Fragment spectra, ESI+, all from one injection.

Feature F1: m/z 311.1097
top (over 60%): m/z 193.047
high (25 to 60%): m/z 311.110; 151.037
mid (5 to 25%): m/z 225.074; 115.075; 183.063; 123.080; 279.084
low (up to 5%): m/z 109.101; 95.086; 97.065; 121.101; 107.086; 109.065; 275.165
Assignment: Fragments with one fitting formula: 123.080 C8H11O+, 115.075 C6H11O2+. Observed at 427 s.

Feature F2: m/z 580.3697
top (over 60%): m/z 91.054 [C7H7+]; 87.044 [C4H7O2+]
high (25 to 60%): m/z 89.060 [C4H9O2+]; 133.086 [C6H13O3+]
mid (5 to 25%): m/z 177.113 [C8H17O4+]; 131.071 [C6H11O3+]; 101.060 [C5H9O2+]; 175.097 [C8H15O4+]; 117.091 [C6H13O2+]
low (up to 5%): m/z 140.068; 219.122; 145.086; 161.117; 447.346; 105.070; 252.157; 223.133; 107.071; 505.306
Assignment: Tentatively OCCOCCOCCCOCCOCCOCCOCCOCCOCCOCCOCc1ccccc1 or a related isomer (C28H50O11, [M+NH4]+). Likely class: Benzene and substituted derivatives. Confidence 0.50. Observed at 443 s.

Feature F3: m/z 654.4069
top (over 60%): m/z 87.044 [C4H7O2+]; 89.060 [C4H9O2+]; 91.054 [C7H7+]
high (25 to 60%): m/z 133.086 [C6H13O3+]
mid (5 to 25%): m/z 131.070 [C6H11O3+]; 177.113 [C8H17O4+]; 117.091 [C6H13O2+]; 175.097 [C8H15O4+]; 113.060 [C6H9O2+]
low (up to 5%): m/z 140.068; 177.034; 150.024; 209.989; 121.992; 208.952
Assignment: [M+NH4]+ of C31H56O13; best candidate, uncertain: OCCOCCOCCOCCOCCOCCOCCOCCOCCOCCOCCOCCOCc1ccccc1. Confidence 0.54. Observed at 430 s.
Possible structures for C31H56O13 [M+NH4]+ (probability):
- OCCOCCOCCOCCOCCOCCOCCOCCOCCOCCOCCOCCOCc1ccccc1: 54%
- not listed: 46%

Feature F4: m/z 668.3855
top (over 60%): m/z 149.060 [C9H9O2+ from *CCOC(=O)c1ccccc1]
mid (5 to 25%): m/z 89.060 [C4H9O2+ from *CCOCCO]; 133.086 [C6H13O3+ from *CCOCCOCCO]; 105.033 [C7H5O+ benzoyl]; 87.044 [C4H7O2+]
low (up to 5%): m/z 193.086
Assignment: Likely O=C(OCCOCCOCCOCCOCCOCCOCCOCCOCCOCCOCCOCCO)c1ccccc1 (C31H54O14, [M+NH4]+). Likely class: Benzene and substituted derivatives. Confidence 0.72. Observed at 433 s.
Possible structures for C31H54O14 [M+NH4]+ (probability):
- O=C(OCCOCCOCCOCCOCCOCCOCCOCCOCCOCCOCCOCCO)c1ccccc1: 72%
- not listed: 28%

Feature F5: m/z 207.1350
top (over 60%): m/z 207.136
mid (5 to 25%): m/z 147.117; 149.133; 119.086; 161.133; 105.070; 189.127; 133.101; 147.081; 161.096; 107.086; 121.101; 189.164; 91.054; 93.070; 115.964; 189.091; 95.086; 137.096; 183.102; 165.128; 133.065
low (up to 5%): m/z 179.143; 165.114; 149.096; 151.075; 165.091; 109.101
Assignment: Fragments with one fitting formula: 165.114 C8H13N4+, 149.096 C10H13O+, 137.096 C9H13O+, 133.101 C10H13+, 109.101 C8H13+, 95.086 C7H11+. Observed at 440 s.

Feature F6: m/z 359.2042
top (over 60%): m/z 177.089 [C7H9N6+]
high (25 to 60%): m/z 207.099
mid (5 to 25%): m/z 91.054 [C7H7+]
low (up to 5%): m/z 107.086; 109.065; 86.096; 95.085; 123.080; 313.180; 109.102; 341.177; 97.065
Assignment: Composition C14H27N6O5+; not identified further. Likely class: Organonitrogen compounds. A better scan would help confirm this. Confidence 0.94. Observed at 423 s.
Possible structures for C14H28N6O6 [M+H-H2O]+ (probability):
- COCN(CO)c1nc(N(COC)COC)nc(N(COC)COC)n1: 30%
- not listed: 70%

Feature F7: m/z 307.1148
top (over 60%): m/z 307.115 [C14H20NaO6+ (precursor)]
mid (5 to 25%): m/z 111.044 [C6H7O2+]; 247.132; 219.137 [C12H20NaO2+]; 151.076 [C9H11O2+]; 289.142; 289.179; 243.138
low (up to 5%): m/z 261.147; 249.148; 173.132; 193.084 [C9H14NaO3+]; 121.101 [C9H13+]; 179.106; 189.091 [C12H13O2+]; 137.096 [C9H13O+]; 145.101 [C11H13+]; 163.075 [C10H11O2+]; 189.128 [C13H17O+]; 271.168; 229.123; 187.111 [C13H15O+]; 109.065 [C7H9O+]; 149.096 [C10H13O+]; 123.080 [C8H11O+]; 271.134; 203.106; 173.096 [C12H13O+]
Assignment: Tentative composition C14H20NaO6+. This ion alone may not settle the call. Confidence 0.76. Observed at 416 s.

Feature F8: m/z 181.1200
top (over 60%): m/z 107.086 [C8H11+]
high (25 to 60%): m/z 149.096 [C10H13O+]; 121.101 [C9H13+]; 93.070 [C7H9+]; 79.054 [C6H7+]
mid (5 to 25%): m/z 131.086 [C10H11+]; 105.070 [C8H9+]; 91.054 [C7H7+]; 123.080 [C8H11O+]; 181.122 [C11H17O2+ (precursor)]; 140.068; 135.081 [C9H11O+]
low (up to 5%): m/z 163.112; 121.065; 125.060; 163.076; 135.117; 109.065; 111.969; 107.049; 81.070; 119.085; 116.972; 95.086; 95.049
Assignment: Likely formula C11H16O2 ([M+H]+, ion C11H17O2+). Confidence 0.74. Observed at 425 s.

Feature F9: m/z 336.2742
top (over 60%): m/z 157.123 [C9H17O2+]; 291.215
high (25 to 60%): m/z 99.080 [C6H11O+]; 115.075 [C6H11O2+]
mid (5 to 25%): m/z 257.059; 81.070 [C6H9+]; 100.076; 157.101 [C12H13+]; 195.957; 117.091 [C6H13O2+]; 101.096 [C6H13O+]; 83.050 [C5H7O+]; 102.139
Assignment: Likely formula C17H34O5 ([M+NH4]+, ion C17H38NO5+). Confidence 0.80. Observed at 445 s.

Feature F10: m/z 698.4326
top (over 60%): m/z 87.044 [C4H7O2+]; 89.060 [C4H9O2+]; 91.054 [C7H7+]
high (25 to 60%): m/z 133.086 [C6H13O3+]
mid (5 to 25%): m/z 131.070 [C6H11O3+]; 177.112 [C8H17O4+]; 113.060 [C6H9O2+]; 175.097 [C8H15O4+]; 117.091 [C6H13O2+]
low (up to 5%): m/z 117.070 [C9H9+]; 105.070; 681.409
Assignment: Tentative composition C33H64NO14+. Confidence 0.73. Observed at 433 s.

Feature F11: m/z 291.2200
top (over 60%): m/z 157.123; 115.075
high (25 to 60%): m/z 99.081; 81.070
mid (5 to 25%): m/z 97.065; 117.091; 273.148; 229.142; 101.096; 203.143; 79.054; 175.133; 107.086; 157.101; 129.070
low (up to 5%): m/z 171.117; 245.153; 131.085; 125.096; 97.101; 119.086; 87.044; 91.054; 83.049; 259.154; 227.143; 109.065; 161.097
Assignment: Fragments with one fitting formula: 101.096 C6H13O+, 99.081 C6H11O+, 81.070 C6H9+, 79.054 C6H7+. Observed at 442 s.

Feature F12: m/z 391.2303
top (over 60%): m/z 149.024 [C8H5O3+]
mid (5 to 25%): m/z 177.089 [C7H9N6+]; 207.099 [C8H11N6O+]; 167.034 [C8H7O4+]; 283.151
low (up to 5%): m/z 373.165
Assignment: Likely Hexa(methoxymethyl)melamine, COCN(COC)c1nc(N(COC)COC)nc(N(COC)COC)n1 (C15H30N6O6, [M+H]+). Likely class: Organonitrogen compounds. Confidence 0.76. Observed at 423 s.
Possible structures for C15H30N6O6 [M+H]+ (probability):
- Hexa(methoxymethyl)melamine, COCN(COC)c1nc(N(COC)COC)nc(N(COC)COC)n1: 76%
- not listed: 24%

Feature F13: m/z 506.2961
top (over 60%): m/z 91.054 [C7H7+]
high (25 to 60%): m/z 87.044 [C4H7O2+]; 89.060 [C4H9O2+]
mid (5 to 25%): m/z 133.086 [C6H13O3+]; 175.097 [C8H15O4+]; 131.070 [C6H11O3+]; 117.055 [C5H9O3+]
low (up to 5%): m/z 177.112 [C8H17O4+]; 207.102; 103.039; 195.123
Assignment: Tentatively COC(=O)COCCOCCOCCOCCOCCOCCOCCOCc1ccccc1 or a related isomer (C24H40O10, [M+NH4]+). Confidence 0.52. Observed at 445 s.
Possible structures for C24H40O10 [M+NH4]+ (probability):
- COC(=O)COCCOCCOCCOCCOCCOCCOCCOCc1ccccc1: 17%
- O=C(CCOCCOCCOCCOCCOCCOCCOCCO)OCc1ccccc1: 14%
- O=C(O)CCOCCOCCOCCOCCOCCOCCOCCOCc1ccccc1: 12%
- not listed: 57%

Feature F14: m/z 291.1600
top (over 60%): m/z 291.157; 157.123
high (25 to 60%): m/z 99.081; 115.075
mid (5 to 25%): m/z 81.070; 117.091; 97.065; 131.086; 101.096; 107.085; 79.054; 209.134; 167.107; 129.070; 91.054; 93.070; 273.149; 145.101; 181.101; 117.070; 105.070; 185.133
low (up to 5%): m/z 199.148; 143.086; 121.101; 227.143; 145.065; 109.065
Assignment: Ranked ion formulas (unconfirmed): C17H23O4+ 0.85. The first would be C17H22O4 as [M+H]+. If C17H23O4+: fragment formulas: 273.149 C17H21O3+, 227.143 C16H19O+, 209.134 C16H17+, 199.148 C15H19+, 185.133 C14H17+, 181.101 C14H13+, 167.107 C10H15O2+, 157.123 C9H17O2+, 145.101 C11H13+, 145.065 C10H9O+, 143.086 C11H11+, 131.086 C10H11+, 129.070 C10H9+, 121.101 C9H13+, 117.091 C6H13O2+, 117.070 C9H9+, 115.075 C6H11O2+, 109.065 C7H9O+, 107.085 C8H11+, 105.070 C8H9+, 101.096 C6H13O+, 99.081 C6H11O+, 97.065 C6H9O+, 93.070 C7H9+, 91.054 C7H7+, 81.070 C6H9+, 79.054 C6H7+. Observed at 447 s.

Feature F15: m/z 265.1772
top (over 60%): m/z 265.177 [C14H26NaO3+ (precursor)]
mid (5 to 25%): m/z 220.178; 139.037 [C5H8NaO3+]; 207.136 [C11H20NaO2+]
low (up to 5%): m/z 247.133; 219.138; 145.101 [C11H13+]; 219.175; 139.075 [C8H11O2+]; 187.112; 159.117 [C12H15+]; 201.127; 133.101 [C10H13+]; 121.101 [C9H13+]; 205.123; 107.086 [C8H11+]; 123.080 [C8H11O+]; 173.133 [C13H17+]; 247.170; 111.044 [C6H7O2+]; 149.096; 229.122; 163.112 [C11H15O+]; 135.081 [C9H11O+]; 95.086 [C7H11+]; 97.065 [C6H9O+]; 177.128 [C12H17O+]; 105.070 [C8H9+]
Assignment: Tentative composition C14H26NaO3+. A better scan would help confirm this. Confidence 0.79. Observed at 443 s.

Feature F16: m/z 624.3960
top (over 60%): m/z 91.054 [C7H7+]; 87.044 [C4H7O2+]; 89.060 [C4H9O2+]
high (25 to 60%): m/z 133.086 [C6H13O3+]
mid (5 to 25%): m/z 177.113 [C8H17O4+]; 101.060 [C5H9O2+]; 131.070 [C6H11O3+]; 175.097 [C8H15O4+]
low (up to 5%): m/z 113.060 [C6H9O2+]; 117.091; 549.323; 223.133; 447.347; 140.068; 165.176; 127.076; 117.070; 525.263; 107.070
Assignment: Likely formula C30H54O12 ([M+NH4]+, ion C30H58NO12+). Likely class: Benzene and substituted derivatives. Confidence 0.89. Observed at 446 s.

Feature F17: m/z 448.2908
top (over 60%): m/z 91.054 [C7H7+]
high (25 to 60%): m/z 87.044 [C4H7O2+]; 89.060 [C4H9O2+]
mid (5 to 25%): m/z 133.086 [C6H13O3+]; 140.068; 101.060 [C5H9O2+]; 131.071 [C6H11O3+]; 175.097 [C8H15O4+]; 430.195
low (up to 5%): m/z 373.223 [C19H33O7+]; 260.921; 134.849; 229.275; 177.113; 83.919; 177.143
Assignment: Likely formula C22H38O8 ([M+NH4]+, ion C22H42NO8+). Likely class: Benzene and substituted derivatives. Confidence 0.89. Observed at 429 s.
Possible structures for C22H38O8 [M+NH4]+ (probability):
- OCCOCCOCCOCCOCCOCCOCCCOCc1ccccc1: 11%
- not listed: 89%

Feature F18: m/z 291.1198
top (over 60%): m/z 291.120 [C14H20NaO5+ (precursor)]
mid (5 to 25%): m/z 167.107 [C10H15O2+]; 233.154; 121.101 [C9H13+]; 273.148; 215.143; 149.096 [C10H13O+]; 135.081 [C9H11O+]; 140.068; 157.102 [C12H13+]; 109.065 [C7H9O+]; 107.085 [C8H11+]; 171.117 [C13H15+]
low (up to 5%): m/z 231.139; 133.101 [C10H13+]; 273.185; 123.081 [C8H11O+]; 145.102 [C11H13+]; 185.097 [C13H13O+]; 93.070 [C7H9+]; 173.133 [C13H17+]; 217.122 [C14H17O2+]; 99.044 [C5H7O2+]; 245.154; 175.113 [C12H15O+]; 189.128 [C13H17O+]; 203.108 [C13H15O2+]; 231.101
Assignment: Tentative composition C14H20NaO5+. This ion alone may not settle the call. Confidence 0.74. Observed at 415 s.

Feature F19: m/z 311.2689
top (over 60%): m/z 311.269 [C18H35N2O2+ (precursor)]; 100.112 [C6H14N+]
high (25 to 60%): m/z 151.037; 293.259 [C18H33N2O+]
mid (5 to 25%): m/z 193.047; 212.165 [C12H22NO2+]; 183.063; 123.080 [C8H11O+]; 107.086 [C8H11+]; 115.076 [C6H11O2+]
low (up to 5%): m/z 166.159 [C11H20N+]; 83.086 [C6H11+]; 97.065 [C6H9O+]; 79.054 [C6H7+]; 95.086 [C7H11+]; 121.101 [C9H13+]; 293.174; 105.070 [C8H9+]; 247.170; 137.096; 187.112; 93.070; 275.163; 119.086; 139.075; 125.096; 109.065; 123.117
Assignment: Likely formula C18H34N2O2 ([M+H]+, ion C18H35N2O2+). Confidence 0.84. Observed at 425 s.
Possible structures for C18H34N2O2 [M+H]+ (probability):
- 1,8-diazacycloicosane-9,20-dione, O=C1CCCCCCCCCCC(=O)NCCCCCCN1: 53%
- not listed: 47%

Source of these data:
Organism: Pseudo-nitzschia multiseries
MS platform: Q-Exactive
This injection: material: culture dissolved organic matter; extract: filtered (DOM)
Dataset: Pseudonitzschia Metabolomes
Repository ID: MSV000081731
